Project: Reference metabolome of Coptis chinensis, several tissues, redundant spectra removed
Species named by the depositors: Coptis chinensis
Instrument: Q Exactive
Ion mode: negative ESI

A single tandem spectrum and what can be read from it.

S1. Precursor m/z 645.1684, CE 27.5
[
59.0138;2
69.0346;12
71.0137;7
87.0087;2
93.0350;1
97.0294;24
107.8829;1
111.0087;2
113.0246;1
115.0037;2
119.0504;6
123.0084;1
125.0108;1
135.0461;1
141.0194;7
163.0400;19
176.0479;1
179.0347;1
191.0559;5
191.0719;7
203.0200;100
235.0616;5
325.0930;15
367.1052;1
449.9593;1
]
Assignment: Candidate ion formulas, none certain: C27H33O18- 0.82. The first would be C27H34O18 as [M-H]-. Assuming C27H33O18-: assigned ions: 325.0930 C15H17O8-, 235.0616 C12H11O5-, 203.0200 C7H7O7-, 191.0719 C11H11O3-, 191.0559 C7H11O6-, 163.0400 C9H7O3-, 141.0194 C6H5O4-, 119.0504 C8H7O-, 97.0294 C5H5O2-, 71.0137 C3H3O2-, 69.0346 C4H5O-. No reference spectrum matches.
